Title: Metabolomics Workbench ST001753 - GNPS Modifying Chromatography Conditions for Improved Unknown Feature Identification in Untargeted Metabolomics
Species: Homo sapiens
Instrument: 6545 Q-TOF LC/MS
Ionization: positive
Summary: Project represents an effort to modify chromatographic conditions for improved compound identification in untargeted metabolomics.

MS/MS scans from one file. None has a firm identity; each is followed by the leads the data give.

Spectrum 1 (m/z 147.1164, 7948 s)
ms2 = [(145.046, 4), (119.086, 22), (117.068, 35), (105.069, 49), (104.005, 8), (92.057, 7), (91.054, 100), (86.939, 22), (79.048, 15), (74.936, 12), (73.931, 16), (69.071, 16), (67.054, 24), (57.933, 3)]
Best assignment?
Tentative composition C11H15+. This spectrum alone may not be enough to confirm it.

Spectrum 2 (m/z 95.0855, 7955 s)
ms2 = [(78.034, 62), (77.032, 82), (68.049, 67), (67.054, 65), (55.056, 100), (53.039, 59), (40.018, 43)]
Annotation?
Tentative composition C7H11+. This spectrum alone may not be enough to confirm it.

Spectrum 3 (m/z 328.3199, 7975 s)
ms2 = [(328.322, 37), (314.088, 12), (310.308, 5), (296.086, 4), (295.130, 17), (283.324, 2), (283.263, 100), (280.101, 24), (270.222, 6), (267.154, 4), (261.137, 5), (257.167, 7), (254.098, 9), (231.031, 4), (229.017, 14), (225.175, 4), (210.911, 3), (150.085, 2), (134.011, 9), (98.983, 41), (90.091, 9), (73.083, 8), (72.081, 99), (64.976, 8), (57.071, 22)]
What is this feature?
Tentative composition C20H42NO2+. This spectrum alone may not be enough to confirm it.
Ranked candidates for C20H41NO2 [M+H]+: 1-(dimethylamino)ethyl hexadecanoate, CCCCCCCCCCCCCCCC(=O)OC(C)N(C)C 0.12; 2-(dimethylamino)ethyl hexadecanoate, CCCCCCCCCCCCCCCC(=O)OCCN(C)C 0.09; other 0.79
Peaks: 57.071: C4H9+; 72.081: C4H10N+; 90.091: C4H12NO+; 283.263: C18H35O2+ (loss of C2H7N); 328.322: C20H42NO2+ (precursor)

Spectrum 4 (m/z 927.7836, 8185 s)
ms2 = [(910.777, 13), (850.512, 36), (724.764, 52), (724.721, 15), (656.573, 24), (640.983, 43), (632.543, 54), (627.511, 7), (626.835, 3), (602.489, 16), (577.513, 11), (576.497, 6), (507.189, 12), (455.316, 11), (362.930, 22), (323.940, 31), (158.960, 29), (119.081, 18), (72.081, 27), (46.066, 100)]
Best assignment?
Small ions: 119.081 C4H11N2O2+, 72.081 C4H10N+, 46.066 C2H8N+. No formula scored well. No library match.

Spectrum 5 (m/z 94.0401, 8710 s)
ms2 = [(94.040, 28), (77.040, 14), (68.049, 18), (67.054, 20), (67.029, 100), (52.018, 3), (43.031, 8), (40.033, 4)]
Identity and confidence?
Mass differences fit HCN to 67.029. Small ions: 67.029 C3H3N2+. Formula candidates: C4H4N3+ (39% of fragment height). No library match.

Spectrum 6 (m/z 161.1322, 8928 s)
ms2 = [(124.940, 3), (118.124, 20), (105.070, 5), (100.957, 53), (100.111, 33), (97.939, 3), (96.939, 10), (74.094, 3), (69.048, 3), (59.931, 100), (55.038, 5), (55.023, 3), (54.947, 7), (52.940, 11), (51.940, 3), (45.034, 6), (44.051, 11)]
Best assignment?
Small ions: 105.070 C8H9+. No formula scored well. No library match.

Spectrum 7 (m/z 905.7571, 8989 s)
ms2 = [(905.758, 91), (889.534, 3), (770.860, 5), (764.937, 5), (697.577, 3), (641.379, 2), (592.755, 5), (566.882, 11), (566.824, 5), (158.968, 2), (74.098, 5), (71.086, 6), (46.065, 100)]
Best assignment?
Small ions: 71.086 C5H11+, 46.065 C2H8N+. No formula scored well. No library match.

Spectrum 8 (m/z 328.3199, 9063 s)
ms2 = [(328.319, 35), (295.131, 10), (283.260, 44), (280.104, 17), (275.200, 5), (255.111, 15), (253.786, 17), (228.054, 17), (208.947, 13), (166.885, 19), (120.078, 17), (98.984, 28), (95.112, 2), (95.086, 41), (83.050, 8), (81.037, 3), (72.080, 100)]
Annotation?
The ion is C20H42NO2+.

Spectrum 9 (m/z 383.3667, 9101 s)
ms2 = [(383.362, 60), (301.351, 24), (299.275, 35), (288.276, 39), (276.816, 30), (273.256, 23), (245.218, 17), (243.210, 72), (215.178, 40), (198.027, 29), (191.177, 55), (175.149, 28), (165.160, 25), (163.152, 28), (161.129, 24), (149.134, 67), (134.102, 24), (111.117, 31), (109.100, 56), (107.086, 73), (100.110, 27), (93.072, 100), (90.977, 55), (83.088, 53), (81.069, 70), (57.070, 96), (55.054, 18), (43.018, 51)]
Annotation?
Tentative composition C28H47+. A better scan would help confirm this.

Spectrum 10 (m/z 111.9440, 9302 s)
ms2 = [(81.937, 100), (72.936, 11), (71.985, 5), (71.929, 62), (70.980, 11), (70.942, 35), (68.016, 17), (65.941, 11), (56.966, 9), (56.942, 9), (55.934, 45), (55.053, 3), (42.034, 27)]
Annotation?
Reads as inorganic or metal-containing ion.

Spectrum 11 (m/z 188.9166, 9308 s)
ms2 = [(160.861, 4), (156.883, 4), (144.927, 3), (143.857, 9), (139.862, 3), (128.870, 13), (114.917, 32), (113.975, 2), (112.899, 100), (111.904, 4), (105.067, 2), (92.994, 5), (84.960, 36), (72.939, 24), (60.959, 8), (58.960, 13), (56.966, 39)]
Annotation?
Reads as inorganic or metal-containing ion.

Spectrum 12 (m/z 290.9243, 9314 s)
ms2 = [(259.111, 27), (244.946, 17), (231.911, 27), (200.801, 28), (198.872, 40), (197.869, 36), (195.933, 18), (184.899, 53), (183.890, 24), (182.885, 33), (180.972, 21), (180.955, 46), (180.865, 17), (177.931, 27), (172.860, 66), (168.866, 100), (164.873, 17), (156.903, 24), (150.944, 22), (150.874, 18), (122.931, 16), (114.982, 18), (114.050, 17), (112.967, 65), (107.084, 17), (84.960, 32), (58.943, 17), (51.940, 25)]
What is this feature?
Reads as inorganic or metal-containing ion.

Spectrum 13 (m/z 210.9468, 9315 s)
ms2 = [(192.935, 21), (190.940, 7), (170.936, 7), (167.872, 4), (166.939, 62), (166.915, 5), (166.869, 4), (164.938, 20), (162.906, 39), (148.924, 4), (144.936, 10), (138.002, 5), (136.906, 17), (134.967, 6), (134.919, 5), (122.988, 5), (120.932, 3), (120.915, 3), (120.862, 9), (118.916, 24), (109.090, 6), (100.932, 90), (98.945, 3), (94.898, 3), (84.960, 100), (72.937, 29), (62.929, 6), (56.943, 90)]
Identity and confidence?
Reads as inorganic or metal-containing ion.

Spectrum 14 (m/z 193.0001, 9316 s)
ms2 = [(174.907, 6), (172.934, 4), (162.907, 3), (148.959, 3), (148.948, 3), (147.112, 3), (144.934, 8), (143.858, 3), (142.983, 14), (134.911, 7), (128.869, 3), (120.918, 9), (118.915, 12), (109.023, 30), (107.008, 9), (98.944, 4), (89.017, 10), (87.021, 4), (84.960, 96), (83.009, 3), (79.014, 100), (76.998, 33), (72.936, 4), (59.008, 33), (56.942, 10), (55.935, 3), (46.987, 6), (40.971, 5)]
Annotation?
Reads as metal adduct ion.

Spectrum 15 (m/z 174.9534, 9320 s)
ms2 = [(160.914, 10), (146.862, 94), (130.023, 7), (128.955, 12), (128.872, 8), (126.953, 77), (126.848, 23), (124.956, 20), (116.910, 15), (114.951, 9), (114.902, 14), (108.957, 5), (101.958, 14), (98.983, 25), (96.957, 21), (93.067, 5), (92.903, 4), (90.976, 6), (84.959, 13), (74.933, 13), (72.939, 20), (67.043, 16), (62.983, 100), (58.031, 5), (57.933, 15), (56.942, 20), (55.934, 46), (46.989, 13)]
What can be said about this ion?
Reads as inorganic or metal-containing ion.

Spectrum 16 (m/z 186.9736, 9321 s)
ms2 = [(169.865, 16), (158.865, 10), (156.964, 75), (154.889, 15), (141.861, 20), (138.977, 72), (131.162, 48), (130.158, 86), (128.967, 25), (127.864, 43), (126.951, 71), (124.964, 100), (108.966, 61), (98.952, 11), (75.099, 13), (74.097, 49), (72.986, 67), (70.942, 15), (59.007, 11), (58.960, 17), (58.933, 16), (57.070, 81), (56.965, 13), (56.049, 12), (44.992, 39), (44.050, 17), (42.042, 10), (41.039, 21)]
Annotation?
Mass differences fit CH2O to 156.964. No formula scored well. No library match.

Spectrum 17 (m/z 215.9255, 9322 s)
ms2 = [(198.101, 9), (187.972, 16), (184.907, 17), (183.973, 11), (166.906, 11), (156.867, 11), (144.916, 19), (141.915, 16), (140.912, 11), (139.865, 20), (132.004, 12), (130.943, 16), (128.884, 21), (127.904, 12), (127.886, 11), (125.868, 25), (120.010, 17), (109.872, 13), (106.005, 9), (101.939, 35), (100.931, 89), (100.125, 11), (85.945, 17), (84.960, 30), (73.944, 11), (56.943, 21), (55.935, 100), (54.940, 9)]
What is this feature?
Reads as inorganic or metal-containing ion.

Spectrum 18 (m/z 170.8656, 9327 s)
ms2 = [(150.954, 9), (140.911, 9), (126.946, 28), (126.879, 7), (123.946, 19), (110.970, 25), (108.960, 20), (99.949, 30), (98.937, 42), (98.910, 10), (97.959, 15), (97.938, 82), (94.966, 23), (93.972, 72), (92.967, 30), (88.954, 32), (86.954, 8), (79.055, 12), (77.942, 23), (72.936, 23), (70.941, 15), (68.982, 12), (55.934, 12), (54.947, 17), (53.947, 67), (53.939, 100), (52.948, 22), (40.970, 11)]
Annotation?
Reads as inorganic or metal-containing ion.

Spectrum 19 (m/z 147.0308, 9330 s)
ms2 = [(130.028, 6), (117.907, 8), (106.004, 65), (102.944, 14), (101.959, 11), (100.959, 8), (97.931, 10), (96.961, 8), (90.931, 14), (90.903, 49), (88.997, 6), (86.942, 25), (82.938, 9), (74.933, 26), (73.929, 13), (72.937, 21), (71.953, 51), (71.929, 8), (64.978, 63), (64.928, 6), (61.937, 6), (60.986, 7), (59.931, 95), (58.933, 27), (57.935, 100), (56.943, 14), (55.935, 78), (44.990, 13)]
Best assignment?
Reads as inorganic or metal-containing ion.
